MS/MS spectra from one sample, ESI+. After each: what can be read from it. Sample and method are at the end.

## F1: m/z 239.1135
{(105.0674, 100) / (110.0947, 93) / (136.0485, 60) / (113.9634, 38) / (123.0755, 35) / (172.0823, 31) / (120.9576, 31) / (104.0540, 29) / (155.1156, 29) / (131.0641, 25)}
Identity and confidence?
Unknown. Eluted at 1463 s.

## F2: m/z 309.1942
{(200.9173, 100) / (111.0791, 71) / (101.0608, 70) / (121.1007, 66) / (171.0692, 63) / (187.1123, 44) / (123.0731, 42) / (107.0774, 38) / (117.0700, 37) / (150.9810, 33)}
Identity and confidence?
By mass alone: 121.1007 C9H13+, 117.0700 C9H9+, 101.0608 C5H9O2+. Eluted at 1407 s.

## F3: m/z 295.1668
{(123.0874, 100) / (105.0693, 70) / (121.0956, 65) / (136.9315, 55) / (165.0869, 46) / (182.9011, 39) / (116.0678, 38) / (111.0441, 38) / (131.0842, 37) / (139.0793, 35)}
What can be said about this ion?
By mass alone: 105.0693 C8H9+. Eluted at 1301 s.

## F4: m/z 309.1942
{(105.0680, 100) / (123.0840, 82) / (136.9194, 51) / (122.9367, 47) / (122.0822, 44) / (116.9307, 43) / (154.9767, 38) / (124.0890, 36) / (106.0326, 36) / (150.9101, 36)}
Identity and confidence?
By mass alone: 122.0822 C4H12NO3+. Eluted at 1336 s.

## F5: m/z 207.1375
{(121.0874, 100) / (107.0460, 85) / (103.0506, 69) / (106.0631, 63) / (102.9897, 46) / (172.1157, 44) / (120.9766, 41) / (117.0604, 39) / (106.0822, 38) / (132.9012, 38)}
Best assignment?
No confident match or formula. Eluted at 1457 s.

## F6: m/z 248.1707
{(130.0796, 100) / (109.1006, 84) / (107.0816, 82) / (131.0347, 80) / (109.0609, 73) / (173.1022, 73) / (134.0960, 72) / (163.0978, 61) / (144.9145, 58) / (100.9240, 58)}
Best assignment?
Not annotated. Eluted at 1335 s.

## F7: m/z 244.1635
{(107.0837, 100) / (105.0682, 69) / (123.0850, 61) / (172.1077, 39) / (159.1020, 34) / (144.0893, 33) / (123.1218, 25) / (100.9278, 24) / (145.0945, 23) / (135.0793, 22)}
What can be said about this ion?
By mass alone: 172.1077 C7H14N3O2+. Eluted at 1370 s.

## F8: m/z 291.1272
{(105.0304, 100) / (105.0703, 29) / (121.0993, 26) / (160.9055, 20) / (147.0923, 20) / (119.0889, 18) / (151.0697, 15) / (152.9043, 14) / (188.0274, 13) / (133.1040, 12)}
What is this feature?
By mass alone: 105.0703 C8H9+. Eluted at 1448 s.

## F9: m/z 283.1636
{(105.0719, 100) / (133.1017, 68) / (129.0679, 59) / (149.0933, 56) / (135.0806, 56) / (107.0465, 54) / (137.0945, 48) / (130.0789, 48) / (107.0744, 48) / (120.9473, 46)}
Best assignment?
No annotation. Eluted at 1351 s.

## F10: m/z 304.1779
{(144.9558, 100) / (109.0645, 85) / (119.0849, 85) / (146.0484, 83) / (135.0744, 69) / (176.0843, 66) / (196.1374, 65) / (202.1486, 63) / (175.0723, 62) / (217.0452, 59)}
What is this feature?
By mass alone: 119.0849 C9H11+. Eluted at 1391 s.

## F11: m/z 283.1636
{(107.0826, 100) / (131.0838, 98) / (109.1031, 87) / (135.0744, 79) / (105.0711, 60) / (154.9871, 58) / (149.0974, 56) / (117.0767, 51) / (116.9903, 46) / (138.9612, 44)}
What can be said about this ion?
Not annotated. Eluted at 1452 s.

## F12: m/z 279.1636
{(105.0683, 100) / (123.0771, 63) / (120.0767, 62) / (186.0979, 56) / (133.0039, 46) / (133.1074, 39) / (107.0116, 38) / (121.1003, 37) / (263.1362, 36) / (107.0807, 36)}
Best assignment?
By mass alone: 107.0807 C3H11N2O2+. Eluted at 1438 s.

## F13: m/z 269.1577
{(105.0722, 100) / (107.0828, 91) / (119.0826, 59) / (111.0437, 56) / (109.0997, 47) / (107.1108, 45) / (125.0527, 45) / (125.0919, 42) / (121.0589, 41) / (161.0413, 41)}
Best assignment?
Ion formula probably C15H25O2S+. Some main peaks are unassigned, so the spectrum may be mixed. Eluted at 1325 s.

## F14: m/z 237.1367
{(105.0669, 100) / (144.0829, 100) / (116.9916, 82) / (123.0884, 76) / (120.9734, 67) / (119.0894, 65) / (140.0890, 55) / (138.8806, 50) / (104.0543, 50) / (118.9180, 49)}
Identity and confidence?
Unassigned. Eluted at 1388 s.

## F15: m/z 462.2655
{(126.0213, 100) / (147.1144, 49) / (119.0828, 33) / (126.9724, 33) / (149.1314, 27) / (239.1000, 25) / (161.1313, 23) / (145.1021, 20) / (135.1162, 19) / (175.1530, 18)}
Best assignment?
By mass alone: 145.1021 C11H13+, 135.1162 C10H15+. Eluted at 1465 s.

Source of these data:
Listed for the study as a whole: rat, mouse
Acquired on: 6530 QTOF/MS
Preparation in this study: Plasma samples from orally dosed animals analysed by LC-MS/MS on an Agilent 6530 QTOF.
Time: 2 h
Material: plasma
Dataset: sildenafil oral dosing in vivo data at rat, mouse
